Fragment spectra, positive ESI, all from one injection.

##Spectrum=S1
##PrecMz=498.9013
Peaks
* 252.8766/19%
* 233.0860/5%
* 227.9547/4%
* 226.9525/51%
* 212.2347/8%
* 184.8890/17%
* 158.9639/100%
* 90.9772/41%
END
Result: Likely salt cluster ion: C7H3O10F6Na6+. It comes off at 9.7 min.

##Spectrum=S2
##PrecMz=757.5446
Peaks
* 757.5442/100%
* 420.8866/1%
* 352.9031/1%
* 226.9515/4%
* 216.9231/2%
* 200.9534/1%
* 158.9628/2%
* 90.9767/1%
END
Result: Ion formula probably C40H78NaO11+. Another ion of the same compound would help confirm this. It comes off at 9.8 min.

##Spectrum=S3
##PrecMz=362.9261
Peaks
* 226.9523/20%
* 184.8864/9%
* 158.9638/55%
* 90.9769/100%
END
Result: Reads as inorganic or metal-containing ion. It comes off at 9.5 min.

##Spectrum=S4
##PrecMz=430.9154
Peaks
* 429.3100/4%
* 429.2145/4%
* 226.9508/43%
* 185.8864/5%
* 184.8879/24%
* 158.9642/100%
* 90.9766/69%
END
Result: Likely salt cluster ion: C6H6O12Na7+. It comes off at 9.4 min.

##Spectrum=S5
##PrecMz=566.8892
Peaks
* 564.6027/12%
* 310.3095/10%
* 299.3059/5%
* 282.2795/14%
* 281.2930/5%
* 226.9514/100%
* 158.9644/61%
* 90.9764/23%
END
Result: Likely salt cluster ion: C8O8F12Na5+. It comes off at 10.0 min.

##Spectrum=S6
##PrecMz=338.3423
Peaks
* 338.3418/55% C22H44NO+ (precursor)
* 321.3142/37% C22H41O+ loss of NH3
* 303.3046/51% C22H39+ loss of H2O + NH3
* 296.3320/20%
* 163.1482/53% C12H19+
* 156.1362/21%
* 153.1276/31% C10H17O+
* 149.1331/38% C11H17+
* 142.1232/26% C8H16NO+
* 139.1117/41% C9H15O+
* 135.1171/100% C10H15+
* 128.1075/36% C7H14NO+
* 125.0969/28% C8H13O+
* 121.1021/55%
* 114.0911/69% C6H12NO+
* 111.1165/54% C8H15+
* 111.0804/44% C7H11O+
* 109.1013/45% C8H13+
* 107.0858/50% C8H11+
* 100.0757/64% C5H10NO+
* 97.1016/72% C7H13+
* 97.0652/58% C6H9O+
* 95.0862/65% C7H11+
* 93.0695/40% C7H9+
* 86.0609/30% C4H8NO+
* 83.0855/77% C6H11+
* 81.0700/42% C6H9+
* 69.0712/41%
END
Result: C22H44NO+; most likely C22H43NO as [M+H]+. No structure assigned. It comes off at 9.2 min.

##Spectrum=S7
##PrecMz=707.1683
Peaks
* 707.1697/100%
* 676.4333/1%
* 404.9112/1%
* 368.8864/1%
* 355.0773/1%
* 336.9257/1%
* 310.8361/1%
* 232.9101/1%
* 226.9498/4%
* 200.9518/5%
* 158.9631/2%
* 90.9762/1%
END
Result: Reads as siloxane background ion. This scan alone may not settle the call. It comes off at 9.4 min.

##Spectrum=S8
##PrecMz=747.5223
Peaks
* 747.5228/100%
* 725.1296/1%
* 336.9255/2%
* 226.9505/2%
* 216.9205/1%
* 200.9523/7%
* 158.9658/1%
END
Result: Ion formula probably C38H76NaO12+. This scan alone may not settle the call. It comes off at 8.8 min.

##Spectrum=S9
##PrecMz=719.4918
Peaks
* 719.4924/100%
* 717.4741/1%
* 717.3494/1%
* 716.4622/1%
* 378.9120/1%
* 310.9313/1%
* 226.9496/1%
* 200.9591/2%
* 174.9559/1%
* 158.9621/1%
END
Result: Ion formula probably C36H72NaO12+. Another ion of the same compound would help confirm this. It comes off at 8.2 min.

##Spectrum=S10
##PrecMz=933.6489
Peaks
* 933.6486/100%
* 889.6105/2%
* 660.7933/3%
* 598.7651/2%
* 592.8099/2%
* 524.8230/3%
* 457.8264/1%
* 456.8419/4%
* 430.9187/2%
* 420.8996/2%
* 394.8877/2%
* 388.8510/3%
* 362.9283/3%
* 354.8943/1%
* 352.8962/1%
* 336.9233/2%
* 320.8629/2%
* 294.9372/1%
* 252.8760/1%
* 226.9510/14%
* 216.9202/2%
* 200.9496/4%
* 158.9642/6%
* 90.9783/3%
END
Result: Ion formula probably C48H94NaO15+. Another ion of the same compound would help confirm this. It comes off at 9.6 min.

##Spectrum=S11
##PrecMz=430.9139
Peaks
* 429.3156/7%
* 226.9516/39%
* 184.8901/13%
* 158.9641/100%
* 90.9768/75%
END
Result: Likely salt cluster ion: C6H6O12Na7+. It comes off at 9.9 min.

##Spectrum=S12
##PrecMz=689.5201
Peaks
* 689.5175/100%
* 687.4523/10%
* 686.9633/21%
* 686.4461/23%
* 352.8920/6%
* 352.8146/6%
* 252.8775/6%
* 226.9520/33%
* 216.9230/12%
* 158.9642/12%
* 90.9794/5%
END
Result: Reads as inorganic or metal-containing ion. It comes off at 9.2 min.

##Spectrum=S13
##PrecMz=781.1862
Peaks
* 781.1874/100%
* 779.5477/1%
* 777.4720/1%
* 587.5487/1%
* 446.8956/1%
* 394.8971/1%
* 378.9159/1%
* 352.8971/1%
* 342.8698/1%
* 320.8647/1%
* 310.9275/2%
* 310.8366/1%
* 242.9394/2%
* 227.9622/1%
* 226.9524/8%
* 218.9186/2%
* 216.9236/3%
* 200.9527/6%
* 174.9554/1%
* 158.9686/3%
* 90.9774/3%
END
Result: Reads as siloxane background ion. This scan alone may not settle the call. It comes off at 9.8 min.

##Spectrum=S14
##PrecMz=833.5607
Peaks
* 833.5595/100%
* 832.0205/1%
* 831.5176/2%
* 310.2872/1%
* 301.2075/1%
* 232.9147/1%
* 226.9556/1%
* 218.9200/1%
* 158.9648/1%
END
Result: Ion formula probably C42H82NaO14+. Another ion of the same compound would help confirm this. It comes off at 8.3 min.

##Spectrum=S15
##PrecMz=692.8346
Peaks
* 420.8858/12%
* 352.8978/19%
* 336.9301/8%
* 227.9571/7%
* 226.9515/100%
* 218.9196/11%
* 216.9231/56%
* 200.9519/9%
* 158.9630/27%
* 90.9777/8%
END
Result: Reads as inorganic or metal-containing ion. It comes off at 9.9 min.

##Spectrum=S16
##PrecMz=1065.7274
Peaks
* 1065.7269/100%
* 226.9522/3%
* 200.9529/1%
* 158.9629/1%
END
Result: Ion formula probably C56H105O18+. Another ion of the same compound would help confirm this. It comes off at 9.5 min.

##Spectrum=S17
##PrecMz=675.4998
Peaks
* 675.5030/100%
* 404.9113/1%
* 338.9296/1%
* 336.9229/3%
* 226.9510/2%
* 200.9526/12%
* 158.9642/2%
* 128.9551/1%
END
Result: Reads as inorganic or metal-containing ion. It comes off at 9.0 min.

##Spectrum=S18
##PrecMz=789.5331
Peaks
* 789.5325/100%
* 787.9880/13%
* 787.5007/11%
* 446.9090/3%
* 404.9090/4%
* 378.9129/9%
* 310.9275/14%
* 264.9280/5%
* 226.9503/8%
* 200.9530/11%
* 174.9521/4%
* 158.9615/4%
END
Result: Ion formula probably C40H78NaO13+. Another ion of the same compound would help confirm this. It comes off at 8.3 min.

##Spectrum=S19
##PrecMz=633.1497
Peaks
* 633.1505/100% C33H31Cl2N4O3S+ (precursor)
* 631.4775/2%
* 373.1104/1%
* 362.8487/1%
* 358.0731/2% C21H13ClN3O+
* 357.0677/2%
* 356.0761/1% C18H22Cl2OS+•
* 330.2486/2%
* 329.2444/3%
* 285.0108/1%
* 226.9511/7%
* 167.0545/1%
* 158.9628/5%
END
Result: Ion formula probably C33H31Cl2N4O3S+. This scan alone may not settle the call. It comes off at 8.9 min.
Ranked candidates for C33H30Cl2N4O3S [M+H]+: Cc1cc(C)c(C2C(C#N)=C(N)N(c3ccc(Cl)c([N+](=O)[O-])c3)C3=C2C(=O)CC(C)(C)C3)cc1CSc1ccc(Cl)cc1 0.08; Cc1cc(CSc2ccc(Cl)cc2)c(C)c(C2C(C#N)=C(N)N(c3cc([N+](=O)[O-])ccc3Cl)C3=C2C(=O)CC(C)(C)C3)c1 0.04; Cc1cc(C)c(C2C(C#N)=C(N)N(c3cc([N+](=O)[O-])ccc3Cl)C3=C2C(=O)CC(C)(C)C3)cc1CSc1ccc(Cl)cc1 0.04; Cc1cc(C)c(C2C(C#N)=C(N)N(c3ccc(Cl)cc3[N+](=O)[O-])C3=C2C(=O)CC(C)(C)C3)cc1CSc1ccc(Cl)cc1 0.03; Cc1cc(CSc2ccc(Cl)cc2)c(C)c(C2C(C#N)=C(N)N(c3ccc(Cl)c([N+](=O)[O-])c3)C3=C2C(=O)CC(C)(C)C3)c1 0.03; something else 0.78

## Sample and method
Source given for the study: Marine Sediment
Instrument: impact
Method: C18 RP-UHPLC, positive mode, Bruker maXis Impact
Material: marine reef sediment
Extract: 50% methanol
Data set: SEED Sediment Samples Dec 2018
